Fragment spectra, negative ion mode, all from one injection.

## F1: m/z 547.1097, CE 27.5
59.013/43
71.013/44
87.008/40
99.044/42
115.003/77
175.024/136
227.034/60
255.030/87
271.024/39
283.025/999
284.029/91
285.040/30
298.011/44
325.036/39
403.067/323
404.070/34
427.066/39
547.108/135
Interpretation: Tentative composition C25H23O14-. Confidence 0.57.
Fragment ions: 175.024: C6H7O6-; 403.067: C19H15O10-; 547.108: C25H23O14- (precursor)

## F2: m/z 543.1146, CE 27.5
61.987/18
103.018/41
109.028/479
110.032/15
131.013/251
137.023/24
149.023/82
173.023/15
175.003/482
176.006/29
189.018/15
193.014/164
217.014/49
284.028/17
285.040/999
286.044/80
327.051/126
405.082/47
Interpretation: Tentative composition C26H23O13-. Confidence 0.73.
Fragment ions: 193.014: C9H5O5-; 285.040: C15H9O6-; 327.051: C17H11O7-

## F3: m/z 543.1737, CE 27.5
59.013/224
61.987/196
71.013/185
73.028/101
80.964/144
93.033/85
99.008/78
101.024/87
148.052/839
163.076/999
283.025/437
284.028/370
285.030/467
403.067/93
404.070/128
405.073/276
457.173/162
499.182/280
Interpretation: The ion is C24H31O14-.

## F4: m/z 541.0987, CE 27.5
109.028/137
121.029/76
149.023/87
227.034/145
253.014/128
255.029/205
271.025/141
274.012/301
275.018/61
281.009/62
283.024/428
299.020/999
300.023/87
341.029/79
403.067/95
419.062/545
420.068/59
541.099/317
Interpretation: C26H21O13-; most likely C26H22O13 as [M-H]-. No structure assigned. Confidence 0.75.
Fragment ions: 121.029: C7H5O2-; 227.034: C13H7O4-; 403.067: C19H15O10-; 419.062: C19H15O11-; 541.099: C26H21O13- (precursor)

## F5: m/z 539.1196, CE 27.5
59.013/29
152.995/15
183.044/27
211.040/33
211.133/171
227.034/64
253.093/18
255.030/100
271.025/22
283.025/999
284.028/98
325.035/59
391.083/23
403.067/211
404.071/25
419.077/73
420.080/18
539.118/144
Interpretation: Tentative composition C27H23O12-. Confidence 0.82.
Fragment ions: 227.034: C13H7O4-; 325.035: C17H9O7-; 403.067: C19H15O10-; 419.077: C23H15O8-; 539.118: C27H23O12- (precursor)

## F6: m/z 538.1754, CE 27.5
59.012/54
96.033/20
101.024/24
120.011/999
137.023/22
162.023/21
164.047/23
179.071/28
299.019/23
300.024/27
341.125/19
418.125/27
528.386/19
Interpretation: No confident formula. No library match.

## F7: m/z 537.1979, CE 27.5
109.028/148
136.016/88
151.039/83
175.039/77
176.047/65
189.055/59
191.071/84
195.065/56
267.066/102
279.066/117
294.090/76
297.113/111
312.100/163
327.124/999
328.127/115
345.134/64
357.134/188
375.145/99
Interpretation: C26H33O12-; most likely C26H34O12 as [M-H]-. No structure assigned. Confidence 0.98.
Chance of each structure for C26H34O12 [M-H]-: COc1cc(C(O)C2COC(c3ccc(OC4OC(CO)C(O)C(O)C4O)c(OC)c3)C2CO)ccc1O 0.08; Olivil 4'-O-glucoside, COc1cc(C2OCC(O)(Cc3ccc(OC4OC(CO)C(O)C(O)C4O)c(OC)c3)C2CO)ccc1O 0.03; not listed 0.89
Fragment ions: 175.039: C10H7O3-; 189.055: C11H9O3-; 191.071: C11H11O3-; 267.066: C16H11O4-; 279.066: C17H11O4-; 297.113: C18H17O4-; 312.100: C18H16O5-•; 327.124: C19H19O5-; 345.134: C19H21O6-; 357.134: C20H21O6-; 375.145: C20H23O7-

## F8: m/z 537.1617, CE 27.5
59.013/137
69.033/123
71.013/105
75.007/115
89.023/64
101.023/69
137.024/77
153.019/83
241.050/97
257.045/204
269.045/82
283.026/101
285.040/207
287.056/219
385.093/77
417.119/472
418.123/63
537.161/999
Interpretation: C25H29O13-; most likely C25H30O13 as [M-H]-. No structure assigned. Confidence 0.76.
Fragment ions: 137.024: C7H5O3-; 241.050: C14H9O4-; 257.045: C14H9O5-; 269.045: C15H9O5-; 285.040: C15H9O6-; 287.056: C15H11O6-; 385.093: C20H17O8-; 417.119: C21H21O9-; 537.161: C25H29O13- (precursor)

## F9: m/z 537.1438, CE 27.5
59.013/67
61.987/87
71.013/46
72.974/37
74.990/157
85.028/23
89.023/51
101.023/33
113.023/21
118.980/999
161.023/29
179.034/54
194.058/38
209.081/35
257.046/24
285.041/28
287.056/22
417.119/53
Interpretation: Formula candidates: C26H25N4O7S- 0.13. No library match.

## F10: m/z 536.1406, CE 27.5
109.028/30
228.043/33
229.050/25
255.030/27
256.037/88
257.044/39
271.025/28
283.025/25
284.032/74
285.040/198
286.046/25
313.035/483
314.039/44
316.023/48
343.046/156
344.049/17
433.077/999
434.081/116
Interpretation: Tentative composition C24H26NO13-. Confidence 0.59.
Fragment ions: 285.040: C15H9O6-; 313.035: C16H9O7-; 343.046: C17H11O8-; 433.077: C20H17O11-

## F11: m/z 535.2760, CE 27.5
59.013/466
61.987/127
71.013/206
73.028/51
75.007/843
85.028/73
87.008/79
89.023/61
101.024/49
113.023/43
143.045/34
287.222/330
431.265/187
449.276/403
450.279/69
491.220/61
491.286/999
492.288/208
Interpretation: Precursor loses CO2 to 491.286, C3H2O3 to 449.276. No confident formula. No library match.

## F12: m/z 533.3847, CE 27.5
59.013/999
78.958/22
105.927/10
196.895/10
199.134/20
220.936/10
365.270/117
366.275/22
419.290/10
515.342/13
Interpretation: The ion is C32H53O6-.

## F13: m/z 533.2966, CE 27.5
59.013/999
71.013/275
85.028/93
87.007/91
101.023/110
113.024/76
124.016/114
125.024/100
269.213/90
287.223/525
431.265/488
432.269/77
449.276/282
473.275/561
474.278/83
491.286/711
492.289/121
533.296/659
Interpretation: Tentative composition C26H45O11-. Confidence 0.69.
Fragment ions: 125.024: C6H5O3-; 269.213: C16H29O3-; 287.223: C16H31O4-; 431.265: C22H39O8-; 449.276: C22H41O9-; 473.275: C24H41O9-; 491.286: C24H43O10-; 533.296: C26H45O11- (precursor)

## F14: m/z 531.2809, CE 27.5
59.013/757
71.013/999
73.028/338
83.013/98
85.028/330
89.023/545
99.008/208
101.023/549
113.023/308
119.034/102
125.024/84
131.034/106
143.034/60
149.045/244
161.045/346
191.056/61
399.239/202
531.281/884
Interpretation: Precursor loses C5H8O4 to 399.239. Formula candidates: C27H39N4O7- 0.14. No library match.

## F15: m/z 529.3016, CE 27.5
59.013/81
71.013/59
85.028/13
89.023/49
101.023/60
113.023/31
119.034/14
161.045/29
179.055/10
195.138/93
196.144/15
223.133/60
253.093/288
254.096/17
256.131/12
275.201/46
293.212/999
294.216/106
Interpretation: A weak lead: MGMG 18:3;O, C27H46O10, [M-H]-. Confidence 0.59.
Fragment ions: 195.138: C12H19O2-; 253.093: C9H17O8-; 275.201: C18H27O2-; 293.212: C18H29O3-

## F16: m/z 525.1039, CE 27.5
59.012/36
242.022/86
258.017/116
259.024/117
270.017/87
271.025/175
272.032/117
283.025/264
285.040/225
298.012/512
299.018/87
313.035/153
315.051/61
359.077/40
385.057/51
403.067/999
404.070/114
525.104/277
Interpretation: Tentative composition C26H21O12-. Confidence 0.66.
Fragment ions: 272.032: C14H8O6-•; 285.040: C15H9O6-; 313.035: C16H9O7-; 315.051: C16H11O7-; 359.077: C18H15O8-; 385.057: C19H13O9-; 403.067: C19H15O10-; 525.104: C26H21O12- (precursor)

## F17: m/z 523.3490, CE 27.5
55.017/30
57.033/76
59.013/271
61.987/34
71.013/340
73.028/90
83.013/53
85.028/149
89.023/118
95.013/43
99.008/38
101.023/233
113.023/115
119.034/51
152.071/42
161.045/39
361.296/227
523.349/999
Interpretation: Formula candidates: C27H47N4O6- 0.19. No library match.

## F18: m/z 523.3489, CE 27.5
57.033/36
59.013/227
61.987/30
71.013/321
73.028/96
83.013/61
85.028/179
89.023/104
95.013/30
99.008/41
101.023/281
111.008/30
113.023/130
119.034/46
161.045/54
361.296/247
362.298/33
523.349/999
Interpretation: Formula candidates: C27H47N4O6- 0.15. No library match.

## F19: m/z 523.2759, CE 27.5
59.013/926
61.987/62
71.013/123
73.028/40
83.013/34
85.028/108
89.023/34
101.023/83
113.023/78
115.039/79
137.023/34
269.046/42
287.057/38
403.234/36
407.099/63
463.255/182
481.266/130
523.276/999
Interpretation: The ion is C24H43O12-.

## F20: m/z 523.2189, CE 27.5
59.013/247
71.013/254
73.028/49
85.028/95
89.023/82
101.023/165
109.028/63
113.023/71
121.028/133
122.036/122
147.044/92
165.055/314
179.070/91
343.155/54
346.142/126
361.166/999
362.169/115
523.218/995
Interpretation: Low-mass fragments fit 122.036 C5H4N3O-. Formula candidates: C27H31N4O7- 0.12. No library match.

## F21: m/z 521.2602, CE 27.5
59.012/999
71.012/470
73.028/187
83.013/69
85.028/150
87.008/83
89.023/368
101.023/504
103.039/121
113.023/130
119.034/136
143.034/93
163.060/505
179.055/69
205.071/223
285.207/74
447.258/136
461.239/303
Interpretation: Tentative composition C24H41O12-. This spectrum alone may not be enough to confirm it.

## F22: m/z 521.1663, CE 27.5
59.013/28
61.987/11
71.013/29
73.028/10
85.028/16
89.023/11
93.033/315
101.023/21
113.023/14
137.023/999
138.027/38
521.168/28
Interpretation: No confident formula. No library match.

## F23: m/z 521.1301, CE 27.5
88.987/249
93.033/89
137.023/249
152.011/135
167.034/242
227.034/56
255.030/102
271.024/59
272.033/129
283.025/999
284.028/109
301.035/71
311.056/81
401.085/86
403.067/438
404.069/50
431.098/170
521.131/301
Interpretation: Tentative composition C24H25O13-. Confidence 0.61.
Fragment ions: 227.034: C13H7O4-; 272.033: C14H8O6-•; 301.035: C15H9O7-; 311.056: C17H11O6-; 403.067: C19H15O10-; 431.098: C21H19O10-; 521.131: C24H25O13- (precursor)

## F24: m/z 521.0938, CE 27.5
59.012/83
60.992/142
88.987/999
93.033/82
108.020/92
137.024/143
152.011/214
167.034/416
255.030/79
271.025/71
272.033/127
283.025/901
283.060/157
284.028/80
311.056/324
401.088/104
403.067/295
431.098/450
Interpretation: Tentative composition C23H21O14-. Confidence 0.59.
Fragment ions: 137.024: C7H5O3-; 152.011: C7H4O4-•; 272.033: C14H8O6-•; 311.056: C17H11O6-; 401.088: C20H17O9-; 403.067: C19H15O10-; 431.098: C21H19O10-

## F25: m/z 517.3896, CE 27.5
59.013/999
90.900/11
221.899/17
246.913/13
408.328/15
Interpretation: Tentative composition C32H53O5-.

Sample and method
Organism listed for the study: Bombax ceiba
Mass spectrometer: Q Exactive
Title: Reference metabolome of Bombax ceiba, several tissues, redundant spectra removed
